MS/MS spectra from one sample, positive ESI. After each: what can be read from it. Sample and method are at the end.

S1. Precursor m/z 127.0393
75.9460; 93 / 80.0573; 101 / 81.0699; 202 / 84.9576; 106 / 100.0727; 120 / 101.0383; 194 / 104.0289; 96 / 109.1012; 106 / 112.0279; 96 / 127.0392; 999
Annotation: Best ion formula, uncertain: C6H7O3+. The call may need more than this one scan. tR 4.7 min.

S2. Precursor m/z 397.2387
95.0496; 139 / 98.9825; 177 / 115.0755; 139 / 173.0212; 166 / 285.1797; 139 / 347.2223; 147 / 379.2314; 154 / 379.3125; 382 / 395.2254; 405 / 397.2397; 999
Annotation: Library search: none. Formula: undetermined. Small ions: 95.0496 C6H7O+. tR 4.6 min.

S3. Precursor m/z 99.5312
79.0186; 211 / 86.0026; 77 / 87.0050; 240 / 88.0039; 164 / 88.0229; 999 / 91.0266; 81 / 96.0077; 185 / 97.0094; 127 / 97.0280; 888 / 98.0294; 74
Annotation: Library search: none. Formula: undetermined. tR 4.6 min.

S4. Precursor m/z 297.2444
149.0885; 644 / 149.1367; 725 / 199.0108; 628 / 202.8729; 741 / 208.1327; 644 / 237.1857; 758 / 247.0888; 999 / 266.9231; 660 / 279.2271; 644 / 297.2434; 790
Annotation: Best ion formula, uncertain: C18H33O3+. This scan alone may not settle the call. Much of the strong signal is not assigned to this ion. tR 4.7 min.

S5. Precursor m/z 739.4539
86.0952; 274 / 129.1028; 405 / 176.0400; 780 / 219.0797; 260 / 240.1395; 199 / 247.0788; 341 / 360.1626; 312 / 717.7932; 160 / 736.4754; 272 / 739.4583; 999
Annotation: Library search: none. Formula: undetermined. Small ions: 129.1028 C6H13N2O+. tR 4.8 min.

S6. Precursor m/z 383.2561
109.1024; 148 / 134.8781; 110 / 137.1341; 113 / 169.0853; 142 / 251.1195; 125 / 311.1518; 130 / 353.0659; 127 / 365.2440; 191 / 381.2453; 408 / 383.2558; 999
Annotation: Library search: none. Formula: undetermined. Neutral losses: H2O to 365.2440. Small ions: 109.1024 C8H13+. tR 4.5 min.

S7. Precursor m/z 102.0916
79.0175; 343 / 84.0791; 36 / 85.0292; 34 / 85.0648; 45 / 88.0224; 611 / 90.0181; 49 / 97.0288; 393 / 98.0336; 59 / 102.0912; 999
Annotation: Best ion formula, uncertain: C5H12NO+. The call may need more than this one scan. Much of the strong signal is not assigned to this ion. tR 4.7 min.

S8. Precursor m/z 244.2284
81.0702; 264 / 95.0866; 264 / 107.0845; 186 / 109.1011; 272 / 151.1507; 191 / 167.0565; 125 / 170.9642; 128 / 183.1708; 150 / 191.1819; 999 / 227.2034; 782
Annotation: The ion is C14H30NO2+. tR 4.6 min.

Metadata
Instrument: maXis
Study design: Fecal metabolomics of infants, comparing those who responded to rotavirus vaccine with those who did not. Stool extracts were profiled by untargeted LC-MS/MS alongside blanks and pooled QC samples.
Run type: blank
Title: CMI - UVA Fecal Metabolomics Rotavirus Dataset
Keywords: CMI, GNPS, Fecal, Metabolomics
